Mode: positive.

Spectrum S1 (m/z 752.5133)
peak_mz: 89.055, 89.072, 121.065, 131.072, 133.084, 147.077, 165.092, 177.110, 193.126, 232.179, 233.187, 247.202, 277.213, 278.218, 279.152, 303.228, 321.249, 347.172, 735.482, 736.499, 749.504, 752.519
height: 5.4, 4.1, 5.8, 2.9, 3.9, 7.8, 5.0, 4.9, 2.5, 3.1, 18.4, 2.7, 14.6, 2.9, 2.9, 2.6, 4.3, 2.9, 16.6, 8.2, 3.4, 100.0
label: -, -, C8H9O+, -, C6H13O3+, -, C10H13O2+, C8H17O4+, -, -, C16H25O+, -, C18H29O2+, -, -, -, -, -, C38H71O13+ (NH3 lost), -, -, C38H74NO13+ (precursor)
Call: Ion formula probably C38H74NO13+. Retention 8.2 min.

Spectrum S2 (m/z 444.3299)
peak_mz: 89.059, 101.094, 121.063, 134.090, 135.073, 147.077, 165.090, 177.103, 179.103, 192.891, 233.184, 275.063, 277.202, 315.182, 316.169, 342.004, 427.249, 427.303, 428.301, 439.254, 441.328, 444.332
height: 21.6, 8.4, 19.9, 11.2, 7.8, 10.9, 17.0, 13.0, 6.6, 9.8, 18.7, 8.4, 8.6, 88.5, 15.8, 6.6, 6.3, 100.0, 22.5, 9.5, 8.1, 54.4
label: -, -, -, -, -, -, C10H13O2+, -, -, -, -, -, C14H29O5+, C16H27O6+, -, -, -, C24H43O6+ (NH3 lost), C23H42NO6+ (CH4 lost), -, -, C24H46NO6+ (precursor)
Call: Ion formula probably C24H46NO6+. Retention 8.2 min.

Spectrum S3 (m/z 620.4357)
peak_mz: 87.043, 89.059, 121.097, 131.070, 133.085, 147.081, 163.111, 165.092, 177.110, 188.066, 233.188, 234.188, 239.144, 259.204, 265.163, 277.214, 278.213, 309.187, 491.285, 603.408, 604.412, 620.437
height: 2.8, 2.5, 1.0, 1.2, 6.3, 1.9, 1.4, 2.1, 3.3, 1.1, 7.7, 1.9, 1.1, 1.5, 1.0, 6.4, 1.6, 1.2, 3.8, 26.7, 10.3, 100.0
label: C4H7O2+, C4H9O2+, -, C6H11O3+, C6H13O3+, C10H11O+, C11H15O+, -, C8H17O4+, -, C16H25O+, -, C17H19O+, C18H27O+, -, C18H29O2+, C17H28NO2+, C14H29O7+, C24H43O10+, C32H59O10+ (NH3 lost), -, C32H62NO10+ (precursor)
Call: [M+NH4]+ of C32H58O10; best candidate, uncertain: Igepal CA, CC(C)(C)CC(C)(C)c1ccc(OCCOCCOCCOCCOCCOCCOCCOCCOCCO)cc1. Class: Benzene and substituted derivatives. Retention 8.1 min.
Chance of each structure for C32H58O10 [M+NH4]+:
- Igepal CA, CC(C)(C)CC(C)(C)c1ccc(OCCOCCOCCOCCOCCOCCOCCOCCOCCO)cc1 0.57
- CCCCCCCCc1ccc(OCCOCCOCCOCCOCCOCCOCCOCCOCCO)cc1 0.13
- none of these 0.30

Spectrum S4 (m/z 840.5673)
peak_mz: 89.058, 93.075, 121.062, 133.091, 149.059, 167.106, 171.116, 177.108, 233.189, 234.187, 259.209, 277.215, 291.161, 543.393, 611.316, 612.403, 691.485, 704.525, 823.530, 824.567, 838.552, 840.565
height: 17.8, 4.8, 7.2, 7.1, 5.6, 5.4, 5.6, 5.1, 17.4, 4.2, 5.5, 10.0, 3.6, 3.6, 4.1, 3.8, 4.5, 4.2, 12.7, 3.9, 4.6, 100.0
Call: Ion formula probably C42H82NO15+. This scan alone may not settle the call. Retention 8.3 min.

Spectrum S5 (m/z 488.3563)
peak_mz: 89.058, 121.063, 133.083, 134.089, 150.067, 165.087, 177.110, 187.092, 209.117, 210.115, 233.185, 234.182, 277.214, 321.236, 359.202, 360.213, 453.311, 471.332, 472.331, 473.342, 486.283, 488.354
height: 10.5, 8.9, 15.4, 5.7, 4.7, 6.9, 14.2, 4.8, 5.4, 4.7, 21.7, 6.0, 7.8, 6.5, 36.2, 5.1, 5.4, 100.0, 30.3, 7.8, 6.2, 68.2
label: -, -, -, -, -, -, -, -, C12H17O3+, -, -, -, -, -, C18H31O7+ (piece *c1ccc(OCCOCCOCCOCCOCCOCCO)cc1), -, -, C26H47O7+ (NH3 lost), -, -, -, C26H50NO7+ (precursor)
Call: [M+NH4]+ of C26H46O7, probably CC(C)(C)CC(C)(C)c1ccc(OCCOCCOCCOCCOCCOCCO)cc1. Class: Benzene and substituted derivatives. This scan alone may not settle the call. Retention 8.1 min.
Chance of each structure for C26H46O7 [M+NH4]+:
- CC(C)(C)CC(C)(C)c1ccc(OCCOCCOCCOCCOCCOCCO)cc1 0.73
- none of these 0.27

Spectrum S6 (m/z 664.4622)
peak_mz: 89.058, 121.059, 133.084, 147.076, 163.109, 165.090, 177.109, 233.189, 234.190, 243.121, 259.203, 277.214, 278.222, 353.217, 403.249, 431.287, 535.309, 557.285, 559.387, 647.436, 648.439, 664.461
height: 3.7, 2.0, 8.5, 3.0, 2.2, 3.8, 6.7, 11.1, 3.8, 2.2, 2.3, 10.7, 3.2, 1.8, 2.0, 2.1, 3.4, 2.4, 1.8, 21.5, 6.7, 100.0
label: -, -, C6H13O3+, -, -, C10H13O2+, -, C16H25O+, -, C12H19O5+, C18H27O+, C18H29O2+, -, C16H33O8+, -, -, C26H47O11+, -, C30H55O9+, C34H63O11+ (NH3 lost), -, C34H66NO11+ (precursor)
Call: [M+NH4]+ of C34H62O11; best candidate, uncertain: Oxtoxynol-10, CC(C)(C)CC(C)(C)c1ccc(OCCOCCOCCOCCOCCOCCOCCOCCOCCOCCO)cc1. Class: Benzene and substituted derivatives. Retention 8.1 min.
Chance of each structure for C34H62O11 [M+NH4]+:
- Oxtoxynol-10, CC(C)(C)CC(C)(C)c1ccc(OCCOCCOCCOCCOCCOCCOCCOCCOCCOCCO)cc1 0.56
- CCCCCCCCc1ccc(OCCOCCOCCOCCOCCOCCOCCOCCOCCOCCO)cc1 0.10
- CCCCCC(C)(C)c1ccc(OCCOCCOCCOCCOCCOCCOCCOCCOCCOCCO)cc1 0.04
- none of these 0.30

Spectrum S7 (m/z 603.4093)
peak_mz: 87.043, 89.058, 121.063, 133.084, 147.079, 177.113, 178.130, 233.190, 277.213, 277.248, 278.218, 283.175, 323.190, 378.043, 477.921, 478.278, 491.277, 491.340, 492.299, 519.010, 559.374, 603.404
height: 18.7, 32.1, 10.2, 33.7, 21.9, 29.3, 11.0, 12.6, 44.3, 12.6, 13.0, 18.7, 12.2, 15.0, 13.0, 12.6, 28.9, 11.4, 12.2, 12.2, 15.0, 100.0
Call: Ion formula probably C32H59O10+. Retention 8.2 min.

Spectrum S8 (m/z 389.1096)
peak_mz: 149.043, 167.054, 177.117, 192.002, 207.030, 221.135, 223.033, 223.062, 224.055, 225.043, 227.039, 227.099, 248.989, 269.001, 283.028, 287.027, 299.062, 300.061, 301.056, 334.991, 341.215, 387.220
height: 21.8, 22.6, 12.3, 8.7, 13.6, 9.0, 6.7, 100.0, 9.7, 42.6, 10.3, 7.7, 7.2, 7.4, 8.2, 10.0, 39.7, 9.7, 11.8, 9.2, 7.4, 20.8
label: -, -, -, -, -, -, -, -, -, -, C13H5F2N2+, -, -, -, -, -, -, -, -, -, -, -
Call: Ion formula probably C20H16F3N2O3+. Retention 8.0 min.
Chance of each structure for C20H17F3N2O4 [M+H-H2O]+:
- floctafenine, O=C(OCC(O)CO)c1ccccc1Nc1ccnc2c(C(F)(F)F)cccc12 0.21
- none of these 0.79

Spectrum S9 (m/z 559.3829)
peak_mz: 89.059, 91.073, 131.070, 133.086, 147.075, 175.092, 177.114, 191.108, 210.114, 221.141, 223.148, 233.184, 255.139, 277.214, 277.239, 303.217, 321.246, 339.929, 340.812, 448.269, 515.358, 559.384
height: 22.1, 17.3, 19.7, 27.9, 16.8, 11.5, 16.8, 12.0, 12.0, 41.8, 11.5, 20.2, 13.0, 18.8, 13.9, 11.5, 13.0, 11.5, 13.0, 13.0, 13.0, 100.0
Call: Ion formula probably C30H55O9+. This scan alone may not settle the call. Retention 8.3 min.

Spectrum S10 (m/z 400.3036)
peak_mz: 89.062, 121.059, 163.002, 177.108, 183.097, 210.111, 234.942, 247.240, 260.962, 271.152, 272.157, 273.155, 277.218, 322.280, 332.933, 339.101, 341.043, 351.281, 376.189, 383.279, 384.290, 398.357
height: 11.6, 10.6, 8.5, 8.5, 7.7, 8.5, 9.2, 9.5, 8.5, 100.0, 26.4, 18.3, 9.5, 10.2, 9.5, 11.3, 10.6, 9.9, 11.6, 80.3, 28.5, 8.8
label: -, -, -, -, -, C11H16NO3+, -, C18H31+, -, C14H23O5+, -, -, -, -, -, -, -, -, -, C22H39O5+ (NH3 lost), -, -
Call: Ion formula C22H42NO5+; adduct and structure open. This scan alone may not settle the call. Retention 8.3 min.

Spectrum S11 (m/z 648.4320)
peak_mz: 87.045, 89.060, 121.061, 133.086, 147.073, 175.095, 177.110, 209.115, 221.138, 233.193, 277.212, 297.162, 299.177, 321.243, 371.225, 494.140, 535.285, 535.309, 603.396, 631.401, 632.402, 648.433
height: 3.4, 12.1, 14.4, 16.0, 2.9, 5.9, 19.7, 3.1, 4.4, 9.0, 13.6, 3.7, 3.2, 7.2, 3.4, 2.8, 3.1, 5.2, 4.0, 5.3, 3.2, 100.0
label: -, C4H9O2+, -, C6H13O3+, -, C8H15O4+, C8H17O4+, C12H17O3+, C10H21O5+, -, C18H29O2+, C23H21+, C23H23+, C20H33O3+, C16H35O9+, -, -, C26H47O11+, -, C33H59O11+ (NH3 lost), C32H58NO11+ (CH4 lost), C33H62NO11+ (precursor)
Call: Ion formula probably C33H62NO11+. The call may need more than this one scan. Retention 8.3 min.

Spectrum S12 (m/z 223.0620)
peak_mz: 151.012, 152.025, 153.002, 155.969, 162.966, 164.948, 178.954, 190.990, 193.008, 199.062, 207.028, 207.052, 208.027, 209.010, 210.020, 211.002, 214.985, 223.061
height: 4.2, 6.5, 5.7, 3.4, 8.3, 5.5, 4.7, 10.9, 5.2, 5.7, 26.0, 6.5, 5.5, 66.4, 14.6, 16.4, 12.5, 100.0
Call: Reads as siloxane background ion. This scan alone may not settle the call. Retention 8.0 min.

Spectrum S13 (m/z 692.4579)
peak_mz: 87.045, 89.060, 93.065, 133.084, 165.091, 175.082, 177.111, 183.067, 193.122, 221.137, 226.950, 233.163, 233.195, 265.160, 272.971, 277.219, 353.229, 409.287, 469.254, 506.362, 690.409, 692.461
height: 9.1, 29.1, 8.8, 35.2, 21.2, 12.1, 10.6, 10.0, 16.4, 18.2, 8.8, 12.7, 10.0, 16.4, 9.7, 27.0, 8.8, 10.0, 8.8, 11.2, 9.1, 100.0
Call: Ion formula probably C36H67O12+. What was isolated is the M+1 isotope of that ion. Retention 8.3 min.

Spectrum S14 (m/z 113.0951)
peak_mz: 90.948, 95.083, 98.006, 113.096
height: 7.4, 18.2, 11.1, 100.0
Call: Ion formula probably C7H13O+. This scan alone may not settle the call. Retention 7.8 min.

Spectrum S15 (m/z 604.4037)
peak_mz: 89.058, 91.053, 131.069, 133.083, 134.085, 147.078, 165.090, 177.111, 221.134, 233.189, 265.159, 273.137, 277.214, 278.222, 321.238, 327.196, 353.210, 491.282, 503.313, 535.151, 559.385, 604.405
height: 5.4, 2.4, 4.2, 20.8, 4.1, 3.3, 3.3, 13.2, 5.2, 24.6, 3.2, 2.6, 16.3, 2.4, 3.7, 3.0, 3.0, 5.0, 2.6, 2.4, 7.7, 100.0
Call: Neutral losses: CH3NO to 559.385. Low-mass fragments fit 89.058 C4H9O2+. Possible markers: 89.058 (polyethylene glycol unit). Retention 8.3 min.

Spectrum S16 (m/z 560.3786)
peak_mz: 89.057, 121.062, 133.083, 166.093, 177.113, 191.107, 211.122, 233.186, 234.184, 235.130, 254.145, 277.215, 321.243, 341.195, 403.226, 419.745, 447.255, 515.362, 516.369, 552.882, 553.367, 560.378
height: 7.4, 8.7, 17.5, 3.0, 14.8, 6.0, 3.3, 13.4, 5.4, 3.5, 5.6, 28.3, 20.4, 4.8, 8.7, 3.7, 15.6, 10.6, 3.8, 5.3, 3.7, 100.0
label: -, -, -, -, C8H17O4+, C12H15O2+, -, -, C15H24NO+, C14H19O3+, -, C18H29O2+, C20H33O3+, C18H29O6+, -, -, C22H39O9+, -, -, -, -, C29H54NO9+ (precursor)
Call: Likely formula C29H50O9 ([M+NH4]+, ion C29H54NO9+). This scan alone may not settle the call. Retention 8.4 min.
Chance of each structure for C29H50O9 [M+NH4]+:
- CC(C)(C)CC(C)(C)c1ccc(OCCOCCOCCOCCOCCOCCOCCOC=O)cc1 (in silico) 0.10
- none of these 0.90

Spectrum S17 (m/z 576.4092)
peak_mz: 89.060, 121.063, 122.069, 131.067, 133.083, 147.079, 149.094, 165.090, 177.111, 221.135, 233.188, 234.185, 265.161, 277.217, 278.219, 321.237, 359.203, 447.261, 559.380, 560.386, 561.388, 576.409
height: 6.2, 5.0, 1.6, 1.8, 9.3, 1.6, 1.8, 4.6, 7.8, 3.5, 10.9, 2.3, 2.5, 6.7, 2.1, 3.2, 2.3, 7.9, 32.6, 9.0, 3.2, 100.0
label: C4H9O2+ (piece *CCOCCO), C8H9O+, -, -, -, C10H11O+, C10H13O+, C10H13O2+, C8H17O4+ (piece *CCOCCOCCOCCO), -, C16H25O+ (piece *CCOc1ccc(C(C)(C)CC(C)(C)C)cc1), C15H24NO+, -, C18H29O2+ (piece *CCOCCOc1ccc(C(C)(C)CC(C)(C)C)cc1), -, -, C18H31O7+, C22H39O9+ (piece *c1ccc(OCCOCCOCCOCCOCCOCCOCCOCCO)cc1), C30H55O9+ (NH3 lost), -, -, C30H58NO9+ (precursor)
Call: [M+NH4]+ of C30H54O9, probably Anapoe-X-114, CC(C)(C)CC(C)(C)c1ccc(OCCOCCOCCOCCOCCOCCOCCOCCO)cc1. Class: Benzene and substituted derivatives. Retention 8.1 min.
Chance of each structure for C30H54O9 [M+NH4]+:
- Anapoe-X-114, CC(C)(C)CC(C)(C)c1ccc(OCCOCCOCCOCCOCCOCCOCCOCCO)cc1 0.73
- CCCCCCCCc1ccc(OCCOCCOCCOCCOCCOCCOCCOCCO)cc1 0.04
- none of these 0.23

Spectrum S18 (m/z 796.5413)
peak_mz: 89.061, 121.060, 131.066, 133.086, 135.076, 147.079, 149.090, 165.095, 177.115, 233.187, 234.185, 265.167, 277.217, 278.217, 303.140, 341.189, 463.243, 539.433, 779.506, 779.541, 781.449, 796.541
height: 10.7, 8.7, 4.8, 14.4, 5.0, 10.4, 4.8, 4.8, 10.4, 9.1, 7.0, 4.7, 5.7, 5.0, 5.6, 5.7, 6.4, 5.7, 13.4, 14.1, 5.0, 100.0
label: -, -, -, C6H13O3+, -, C10H11O+, -, -, -, C16H25O+, C15H24NO+, -, C18H29O2+, -, C14H23O7+, C25H25O+, -, C32H59O6+, C40H75O14+ (NH3 lost), -, -, C40H78NO14+ (precursor)
Call: Ion formula probably C40H78NO14+. This scan alone may not settle the call. Retention 8.2 min.
Chance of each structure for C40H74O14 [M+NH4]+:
- Triton X-100.13, CC(C)(C)CC(C)(C)c1ccc(OCCOCCOCCOCCOCCOCCOCCOCCOCCOCCOCCOCCOCCO)cc1 0.13
- CCCCCCCCc1ccc(OCCOCCOCCOCCOCCOCCOCCOCCOCCOCCOCCOCCOCCO)cc1 0.07
- none of these 0.80

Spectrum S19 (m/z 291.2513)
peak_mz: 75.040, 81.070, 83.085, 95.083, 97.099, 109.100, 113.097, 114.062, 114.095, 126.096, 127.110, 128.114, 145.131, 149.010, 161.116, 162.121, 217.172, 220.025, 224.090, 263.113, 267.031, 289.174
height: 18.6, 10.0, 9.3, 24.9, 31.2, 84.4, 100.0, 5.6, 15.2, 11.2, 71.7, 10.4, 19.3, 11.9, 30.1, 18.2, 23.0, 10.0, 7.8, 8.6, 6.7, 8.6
label: -, C6H9+, C6H11+, -, C7H13+, C8H13+, C7H13O+, -, -, -, C8H15O+, -, -, -, C8H17O3+, -, -, -, -, -, -, -
Call: [M+H]+ of C16H34O4; a weak lead is Luperox 101, CC(C)(C)OOC(C)(C)CCC(C)(C)OOC(C)(C)C or something close to it. This scan alone may not settle the call. Retention 7.8 min.
Chance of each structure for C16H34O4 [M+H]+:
- Luperox 101, CC(C)(C)OOC(C)(C)CCC(C)(C)OOC(C)(C)C 0.29
- none of these 0.71

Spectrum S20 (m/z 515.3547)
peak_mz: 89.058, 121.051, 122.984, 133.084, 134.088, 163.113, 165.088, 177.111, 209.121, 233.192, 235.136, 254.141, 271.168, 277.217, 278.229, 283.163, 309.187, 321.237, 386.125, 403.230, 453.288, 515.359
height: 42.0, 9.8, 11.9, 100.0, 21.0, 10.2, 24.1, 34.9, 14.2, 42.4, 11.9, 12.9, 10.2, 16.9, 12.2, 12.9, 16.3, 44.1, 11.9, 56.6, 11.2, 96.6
label: -, -, -, -, -, -, -, -, -, -, -, -, C18H23O2+, C18H29O2+, -, -, C14H29O7+, -, -, C20H35O8+, -, C28H51O8+ (precursor)
Call: Ion formula probably C28H51O8+. This scan alone may not settle the call. Retention 8.3 min.
Chance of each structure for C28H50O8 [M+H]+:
- CC(C)(C)CC(C)(C)c1ccc(OCCOCCOCCOCCOCCOCCOCCO)cc1 0.15
- CCCCCCCCc1ccc(OCCOCCOCCOCCOCCOCCOCCO)cc1 0.09
- CCCCCC(C)(C)c1ccc(OCCOCCOCCOCCOCCOCCOCCO)cc1 0.05
- none of these 0.71

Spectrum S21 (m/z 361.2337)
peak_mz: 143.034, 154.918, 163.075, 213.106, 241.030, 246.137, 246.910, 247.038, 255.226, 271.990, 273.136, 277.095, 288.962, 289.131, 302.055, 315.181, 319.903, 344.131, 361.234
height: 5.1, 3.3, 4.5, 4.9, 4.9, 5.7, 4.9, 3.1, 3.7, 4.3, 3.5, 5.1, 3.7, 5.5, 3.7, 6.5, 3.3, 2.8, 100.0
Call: Ion formula probably C20H34NaO4+. This scan alone may not settle the call. Retention 8.0 min.

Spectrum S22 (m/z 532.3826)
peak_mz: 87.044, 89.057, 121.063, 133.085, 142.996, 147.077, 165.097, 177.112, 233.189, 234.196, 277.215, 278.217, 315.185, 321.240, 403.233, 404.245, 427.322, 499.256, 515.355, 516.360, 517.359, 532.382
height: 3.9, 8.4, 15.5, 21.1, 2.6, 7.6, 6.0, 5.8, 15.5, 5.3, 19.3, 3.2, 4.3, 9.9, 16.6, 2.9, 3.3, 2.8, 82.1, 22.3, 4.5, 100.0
label: C4H7O2+, -, C8H9O+, -, -, -, -, -, C16H25O+ (piece *CCOc1ccc(C(C)(C)CC(C)(C)C)cc1), -, C18H29O2+ (piece *CCOCCOc1ccc(C(C)(C)CC(C)(C)C)cc1), -, -, -, C20H35O8+ (piece *c1ccc(OCCOCCOCCOCCOCCOCCOCCO)cc1), -, -, -, C28H51O8+ (NH3 lost), -, -, C28H54NO8+ (precursor)
Call: [M+NH4]+ of C28H50O8, probably CC(C)(C)CC(C)(C)c1ccc(OCCOCCOCCOCCOCCOCCOCCO)cc1. Class: Benzene and substituted derivatives. Retention 8.1 min.
Chance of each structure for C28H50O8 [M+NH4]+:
- CC(C)(C)CC(C)(C)c1ccc(OCCOCCOCCOCCOCCOCCOCCO)cc1 0.74
- CCCCCC(C)(C)c1ccc(OCCOCCOCCOCCOCCOCCOCCO)cc1 0.04
- none of these 0.22

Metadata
MS platform: maXis 4G
Run type: blank
Dataset: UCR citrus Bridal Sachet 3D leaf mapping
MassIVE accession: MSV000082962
